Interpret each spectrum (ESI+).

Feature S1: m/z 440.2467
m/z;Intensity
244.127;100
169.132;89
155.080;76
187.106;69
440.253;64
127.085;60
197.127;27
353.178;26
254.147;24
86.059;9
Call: Tentative formulas, best first: C20H34N5O6+ (97% of fragment height). Top candidate: [M+H]+ of C20H33N5O6. Under C20H34N5O6+: assigned ions: 353.178 C16H25N4O5+, 254.147 C12H20N3O3+, 244.127 C10H18N3O4+, 197.127 C10H17N2O2+, 187.106 C8H15N2O3+, 169.132 C9H17N2O+, 155.080 C7H11N2O2+, 127.085 C6H11N2O+, 86.059 C4H8NO+. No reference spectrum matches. Retention 45 s.

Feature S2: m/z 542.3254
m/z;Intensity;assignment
173.127;100;C8H17N2O2+
201.122;92;C9H17N2O3+
228.132;43;C10H18N3O3+
115.086;26;C5H11N2O+
209.090;25;C10H13N2O3+
101.070;22;C4H9N2O+
300.189;21;C14H26N3O4+
225.133;17;C10H17N4O2+
428.247;15;C19H34N5O6+
117.101;11;C5H13N2O+
Call: Tentative composition C24H44N7O7+. (p = 0.57). Retention 49 s.

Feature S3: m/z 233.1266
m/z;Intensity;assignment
233.126;100;C13H17N2O2+ precursor
120.080;26;C8H10N+
84.080;25;C5H10N+
136.075;10;C8H10NO+ loss of C5H7NO
176.937;7;
84.959;6;
215.116;6;C13H15N2O+ loss of H2O
86.059;6;C4H8NO+
204.932;5;
130.049;5;
Call: Tentative composition C13H17N2O2+. Likely class: Carboxylic acids and derivatives. (p = 0.76). Retention 75 s.

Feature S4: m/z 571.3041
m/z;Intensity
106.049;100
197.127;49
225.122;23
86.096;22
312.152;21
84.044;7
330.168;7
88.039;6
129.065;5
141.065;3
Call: By mass alone: 106.049 C3H8NO3+, 88.039 C3H6NO2+, 86.096 C5H12N+, 84.044 C4H6NO+. Possible markers: 86.096 (leucine or isoleucine immonium). No confident formula. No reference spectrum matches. Retention 81 s.

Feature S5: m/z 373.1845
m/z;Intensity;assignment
187.085;100;C11H11N2O+
116.070;73;C5H10NO2+
99.054;59;C4H7N2O+
258.121;55;C14H16N3O2+
230.127;46;C13H16N3O+
129.101;34;C6H13N2O+
132.080;32;C9H10N+
86.096;23;C5H12N+
373.181;19;C19H25N4O4+ precursor
159.090;15;C10H11N2+
Call: Likely CC(N)C(=O)NC(Cc1c[nH]c2ccccc12)C(=O)N1CCCC1C(=O)O or a close isomer (C19H24N4O4, [M+H]+). Likely class: Carboxylic acids and derivatives. (p = 0.72). Retention 122 s.
Candidates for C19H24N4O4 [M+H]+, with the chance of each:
- CC(N)C(=O)NC(Cc1c[nH]c2ccccc12)C(=O)N1CCCC1C(=O)O (72%)
- CC(NC(=O)C(N)Cc1c[nH]c2ccccc12)C(=O)N1CCCC1C(=O)O (4%)
- not listed (24%)

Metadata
Source: Homo sapiens
MS platform: Q Exactive
Preparation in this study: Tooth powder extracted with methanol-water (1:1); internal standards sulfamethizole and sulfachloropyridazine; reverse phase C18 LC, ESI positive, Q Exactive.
Clinical group: no disease reported
Extract: methanol-water (1:1)
Material: tooth powder
Method: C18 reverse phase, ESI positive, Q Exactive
Data set: phase2 1000 teeth
Tags: Teeth, Stains
Repository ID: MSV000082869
